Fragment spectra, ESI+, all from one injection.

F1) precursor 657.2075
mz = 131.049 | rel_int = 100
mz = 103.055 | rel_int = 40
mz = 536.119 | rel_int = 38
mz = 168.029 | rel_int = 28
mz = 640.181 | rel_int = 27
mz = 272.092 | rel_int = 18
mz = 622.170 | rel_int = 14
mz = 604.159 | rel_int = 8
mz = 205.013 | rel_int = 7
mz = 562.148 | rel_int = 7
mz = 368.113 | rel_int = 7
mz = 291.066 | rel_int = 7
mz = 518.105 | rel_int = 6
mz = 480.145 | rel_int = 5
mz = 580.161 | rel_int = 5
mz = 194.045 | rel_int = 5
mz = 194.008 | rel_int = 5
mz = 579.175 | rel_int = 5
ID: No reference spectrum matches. Tentative formulas, best first: C35H33N2O11+ 0.76; C33H34N2NaO11+ 0.09. Under C35H33N2O11+: assigned ions: 640.181 C35H30NO11+, 622.170 C35H28NO10+, 604.159 C35H26NO9+, 580.161 C33H26NO9+, 536.119 C27H22NO11+, 480.145 C29H22NO6+, 368.113 C20H18NO6+, 291.066 C18H11O4+, 272.092 C15H14NO4+, 194.045 C9H8NO4+, 168.029 C7H6NO4+, 131.049 C9H7O+, 103.055 C8H7+. Mass differences fit NH3 to 640.181, H2O + NH3 to 622.170. Energy setting: 27.5.

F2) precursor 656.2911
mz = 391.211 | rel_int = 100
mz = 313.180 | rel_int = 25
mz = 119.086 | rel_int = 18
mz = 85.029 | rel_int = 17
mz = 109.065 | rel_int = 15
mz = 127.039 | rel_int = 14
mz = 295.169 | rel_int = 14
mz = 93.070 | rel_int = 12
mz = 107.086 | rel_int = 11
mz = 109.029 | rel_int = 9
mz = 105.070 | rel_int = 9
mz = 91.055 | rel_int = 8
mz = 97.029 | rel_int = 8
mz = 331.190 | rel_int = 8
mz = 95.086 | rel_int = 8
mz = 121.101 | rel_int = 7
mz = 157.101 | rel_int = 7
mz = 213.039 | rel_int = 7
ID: C31H46NO14+; most likely C31H42O14 as [M+NH4]+. No structure assigned. Energy setting: 27.5.
Peak assignments: 391.211 = C22H31O6+; 331.190 = C20H27O4+; 313.180 = C20H25O3+; 295.169 = C20H23O2+; 213.039 = C9H9O6+; 157.101 = C12H13+; 127.039 = C6H7O3+; 121.101 = C9H13+; 119.086 = C9H11+; 109.065 = C7H9O+; 109.029 = C6H5O2+; 107.086 = C8H11+; 105.070 = C8H9+; 97.029 = C5H5O2+; 95.086 = C7H11+; 93.070 = C7H9+; 91.055 = C7H7+; 85.029 = C4H5O2+

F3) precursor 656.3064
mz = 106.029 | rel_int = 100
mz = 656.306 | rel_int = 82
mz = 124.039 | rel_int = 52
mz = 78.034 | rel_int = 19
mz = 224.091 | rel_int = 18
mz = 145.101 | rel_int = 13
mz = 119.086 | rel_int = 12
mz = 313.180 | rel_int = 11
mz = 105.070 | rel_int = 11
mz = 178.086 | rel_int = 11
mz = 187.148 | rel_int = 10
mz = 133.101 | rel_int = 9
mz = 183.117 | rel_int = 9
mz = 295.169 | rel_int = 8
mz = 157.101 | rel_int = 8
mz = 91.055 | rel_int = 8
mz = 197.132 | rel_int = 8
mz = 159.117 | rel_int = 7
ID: C35H46NO11+; most likely C35H45NO11 as [M+H]+. No structure assigned. Energy setting: 27.5.
Peak assignments: 656.306 = C35H46NO11+ precursor; 313.180 = C20H25O3+; 295.169 = C20H23O2+; 224.091 = C11H14NO4+; 197.132 = C15H17+; 187.148 = C14H19+; 183.117 = C14H15+; 178.086 = C10H12NO2+; 159.117 = C12H15+; 157.101 = C12H13+; 145.101 = C11H13+; 133.101 = C10H13+; 124.039 = C6H6NO2+; 119.086 = C9H11+; 106.029 = C6H4NO+; 105.070 = C8H9+; 91.055 = C7H7+; 78.034 = C5H4N+

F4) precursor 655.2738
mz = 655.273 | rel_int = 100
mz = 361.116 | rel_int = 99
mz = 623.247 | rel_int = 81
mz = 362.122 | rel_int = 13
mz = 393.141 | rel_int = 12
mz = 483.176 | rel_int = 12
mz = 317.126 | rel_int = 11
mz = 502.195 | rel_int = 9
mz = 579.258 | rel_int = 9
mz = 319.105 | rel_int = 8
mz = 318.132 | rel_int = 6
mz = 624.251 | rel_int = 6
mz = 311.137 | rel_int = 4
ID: Likely C=CC1=C(C)C(Cc2[nH]c(C3c4[nH]c(CC5NC(=O)C(C)=C5CCO)c(C)c4C(=O)C3C(=O)OC)c(CCC(=O)O)c2C)NC1=O (C34H40N4O8, [M+Na]+). Energy setting: 27.5.
Ranked candidates for C34H40N4O8 [M+Na]+: C=CC1=C(C)C(Cc2[nH]c(C3c4[nH]c(CC5NC(=O)C(C)=C5CCO)c(C)c4C(=O)C3C(=O)OC)c(CCC(=O)O)c2C)NC1=O: 0.71; none of these: 0.29
Peak assignments: 655.273 = C34H40N4NaO8+ precursor; 623.247 = C33H36N4NaO7+ loss of CH4O; 579.258 = C32H36N4NaO5+ loss of C2H4O3; 502.195 = C26H29N3NaO6+; 318.132 = C15H21NNaO5+

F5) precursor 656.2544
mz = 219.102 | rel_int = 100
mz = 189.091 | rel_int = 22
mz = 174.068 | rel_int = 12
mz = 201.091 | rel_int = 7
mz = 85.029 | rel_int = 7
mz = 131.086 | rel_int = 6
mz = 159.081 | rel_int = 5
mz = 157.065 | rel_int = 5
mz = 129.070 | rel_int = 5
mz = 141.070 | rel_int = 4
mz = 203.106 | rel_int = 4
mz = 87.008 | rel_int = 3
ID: C30H42NO15+; most likely C30H38O15 as [M+NH4]+. No structure assigned. Energy setting: 27.5.
Peak assignments: 219.102 = C13H15O3+; 201.091 = C13H13O2+; 189.091 = C12H13O2+; 174.068 = C11H10O2+•; 159.081 = C11H11O+; 157.065 = C11H9O+; 141.070 = C11H9+; 131.086 = C10H11+; 129.070 = C10H9+; 85.029 = C4H5O2+

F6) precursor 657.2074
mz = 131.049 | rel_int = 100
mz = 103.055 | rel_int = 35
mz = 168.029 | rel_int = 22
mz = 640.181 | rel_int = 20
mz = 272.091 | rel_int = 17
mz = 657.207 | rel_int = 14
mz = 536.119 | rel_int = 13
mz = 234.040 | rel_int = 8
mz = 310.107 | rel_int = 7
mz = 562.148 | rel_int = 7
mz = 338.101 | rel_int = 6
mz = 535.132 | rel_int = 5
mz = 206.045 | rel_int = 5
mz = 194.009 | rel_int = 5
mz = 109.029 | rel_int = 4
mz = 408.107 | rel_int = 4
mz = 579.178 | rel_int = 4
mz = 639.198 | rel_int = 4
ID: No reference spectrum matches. Tentative formulas, best first: C35H33N2O11+ 0.77. Top candidate: [M+H]+ of C35H32N2O11. Under C35H33N2O11+: peaks explained: 640.181 C35H30NO11+, 639.198 C35H31N2O10+, 579.178 C33H27N2O8+, 536.119 C27H22NO11+, 310.107 C18H16NO4+, 272.091 C15H14NO4+, 234.040 C11H8NO5+, 206.045 C10H8NO4+, 168.029 C7H6NO4+, 131.049 C9H7O+, 109.029 C6H5O2+, 103.055 C8H7+. Mass differences fit NH3 to 640.181. Energy setting: 27.5.

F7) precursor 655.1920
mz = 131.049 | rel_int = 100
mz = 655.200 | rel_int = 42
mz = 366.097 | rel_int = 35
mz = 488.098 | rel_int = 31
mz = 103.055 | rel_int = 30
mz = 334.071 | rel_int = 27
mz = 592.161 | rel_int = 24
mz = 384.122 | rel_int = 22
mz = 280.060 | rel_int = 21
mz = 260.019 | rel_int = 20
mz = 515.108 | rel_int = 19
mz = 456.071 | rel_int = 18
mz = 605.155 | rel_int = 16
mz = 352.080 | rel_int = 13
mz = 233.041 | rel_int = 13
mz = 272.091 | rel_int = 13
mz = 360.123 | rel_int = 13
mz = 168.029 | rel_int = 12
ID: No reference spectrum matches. Tentative formulas, best first: C35H31N2O11+ 0.59. Top candidate: [M+H]+ of C35H30N2O11. Under C35H31N2O11+: peaks explained: 605.155 C34H25N2O9+, 592.161 C34H26NO9+, 515.108 C27H19N2O9+, 488.098 C26H18NO9+, 456.071 C25H14NO8+, 366.097 C20H16NO6+, 360.123 C22H18NO4+, 334.071 C19H12NO5+, 280.060 C16H10NO4+, 272.091 C15H14NO4+, 233.041 C7H9N2O7+, 168.029 C7H6NO4+, 131.049 C9H7O+, 103.055 C8H7+. Energy setting: 27.5.

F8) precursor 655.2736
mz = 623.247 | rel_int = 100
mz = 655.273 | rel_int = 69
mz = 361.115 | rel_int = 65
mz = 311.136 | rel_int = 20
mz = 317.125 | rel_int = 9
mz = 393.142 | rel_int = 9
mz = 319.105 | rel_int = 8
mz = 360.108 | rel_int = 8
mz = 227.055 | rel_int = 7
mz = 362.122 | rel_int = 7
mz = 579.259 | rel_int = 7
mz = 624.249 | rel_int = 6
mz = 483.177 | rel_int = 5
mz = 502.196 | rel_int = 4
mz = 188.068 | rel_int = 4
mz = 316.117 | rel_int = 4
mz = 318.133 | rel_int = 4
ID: Likely C=CC1=C(C)C(Cc2[nH]c(C3c4[nH]c(CC5NC(=O)C(C)=C5CCO)c(C)c4C(=O)C3C(=O)OC)c(CCC(=O)O)c2C)NC1=O (C34H40N4O8, [M+Na]+). Energy setting: 27.5.
Ranked candidates for C34H40N4O8 [M+Na]+: C=CC1=C(C)C(Cc2[nH]c(C3c4[nH]c(CC5NC(=O)C(C)=C5CCO)c(C)c4C(=O)C3C(=O)OC)c(CCC(=O)O)c2C)NC1=O: 0.72; none of these: 0.28
Peak assignments: 655.273 = C34H40N4NaO8+ precursor; 623.247 = C33H36N4NaO7+ loss of CH4O; 360.108 = C18H18NO7+; 317.125 = C15H17N4O4+

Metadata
Organism listed for the study: Scutellaria barbata
MS platform: Q Exactive
Project: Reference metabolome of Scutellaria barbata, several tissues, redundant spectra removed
